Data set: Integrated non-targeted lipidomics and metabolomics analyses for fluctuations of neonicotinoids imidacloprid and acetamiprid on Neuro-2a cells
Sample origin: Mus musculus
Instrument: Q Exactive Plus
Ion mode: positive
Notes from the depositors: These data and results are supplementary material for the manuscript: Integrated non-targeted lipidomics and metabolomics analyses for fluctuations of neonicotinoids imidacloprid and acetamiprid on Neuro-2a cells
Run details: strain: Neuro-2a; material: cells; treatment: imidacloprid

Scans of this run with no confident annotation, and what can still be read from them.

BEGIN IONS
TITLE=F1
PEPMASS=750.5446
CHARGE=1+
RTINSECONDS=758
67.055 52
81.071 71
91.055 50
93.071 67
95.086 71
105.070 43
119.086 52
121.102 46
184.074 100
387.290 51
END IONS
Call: Ion formula probably C43H77NO7P+. Confidence 0.59.
Peaks: m/z 67.055 C5H7+ | m/z 81.071 C6H9+ | m/z 91.055 C7H7+ | m/z 93.071 C7H9+ | m/z 95.086 C7H11+ | m/z 105.070 C8H9+ | m/z 119.086 C9H11+ | m/z 121.102 C9H13+ | m/z 184.074 C5H15NO4P+ | m/z 387.290 C25H39O3+

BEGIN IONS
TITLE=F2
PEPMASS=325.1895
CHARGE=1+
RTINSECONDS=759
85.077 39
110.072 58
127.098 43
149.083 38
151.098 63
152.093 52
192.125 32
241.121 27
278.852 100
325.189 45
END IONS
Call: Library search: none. No confident formula. Fragments with one fitting formula: 127.098 C5H11N4+, 110.072 C5H8N3+, 85.077 C4H9N2+. Commonly read as 110.072 (histidine immonium), though other structures fit.

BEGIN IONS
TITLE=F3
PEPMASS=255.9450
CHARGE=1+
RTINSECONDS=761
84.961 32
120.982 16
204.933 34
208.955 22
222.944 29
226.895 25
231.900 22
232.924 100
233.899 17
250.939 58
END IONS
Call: Reads as inorganic or metal-containing ion. Confidence 0.80.

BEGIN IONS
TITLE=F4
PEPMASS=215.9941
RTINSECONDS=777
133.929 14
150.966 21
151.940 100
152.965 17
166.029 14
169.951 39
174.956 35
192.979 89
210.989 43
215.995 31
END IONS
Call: Reads as inorganic or metal-containing ion. Confidence 0.65.

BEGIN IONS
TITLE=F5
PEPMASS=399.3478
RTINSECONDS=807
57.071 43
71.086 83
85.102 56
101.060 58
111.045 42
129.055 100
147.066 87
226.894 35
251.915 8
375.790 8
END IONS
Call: Likely formula C24H46O4 ([M+H]+, ion C24H47O4+). Class: Fatty Acyls. Confidence 0.96.
Peaks: m/z 57.071 C4H9+ | m/z 71.086 C5H11+ | m/z 85.102 C6H13+ | m/z 101.060 C5H9O2+ | m/z 111.045 C6H7O2+ | m/z 129.055 C6H9O3+ | m/z 147.066 C6H11O4+
Structure candidates for C24H46O4 [M+H]+, most likely first: bis(7-methyloctyl) hexanedioate, CC(C)CCCCCCOC(=O)CCCCC(=O)OCCCCCCC(C)C: 0.16 | dinonyl hexanedioate, CCCCCCCCCOC(=O)CCCCC(=O)OCCCCCCCCC: 0.03 | other: 0.81

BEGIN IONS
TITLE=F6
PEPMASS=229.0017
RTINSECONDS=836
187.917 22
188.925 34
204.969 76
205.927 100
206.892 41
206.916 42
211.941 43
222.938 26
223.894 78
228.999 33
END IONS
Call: Reads as inorganic or metal-containing ion. Confidence 0.80.

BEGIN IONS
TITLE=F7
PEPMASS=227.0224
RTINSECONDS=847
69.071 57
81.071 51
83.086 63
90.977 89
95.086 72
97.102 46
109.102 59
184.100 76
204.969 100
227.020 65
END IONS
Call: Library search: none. No confident formula. Fragments with one fitting formula: 69.071 C5H9+.

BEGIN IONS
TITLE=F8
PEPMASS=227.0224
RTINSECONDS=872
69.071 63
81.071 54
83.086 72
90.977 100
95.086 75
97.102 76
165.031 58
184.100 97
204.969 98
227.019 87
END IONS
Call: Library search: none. No confident formula. Fragments with one fitting formula: 69.071 C5H9+.

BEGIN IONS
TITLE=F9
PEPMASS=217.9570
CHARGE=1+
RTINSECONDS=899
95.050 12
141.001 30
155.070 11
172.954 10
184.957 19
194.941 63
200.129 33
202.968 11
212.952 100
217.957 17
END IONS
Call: Reads as iron adduct ion (FeC5H8NO3S+). Confidence 0.86.
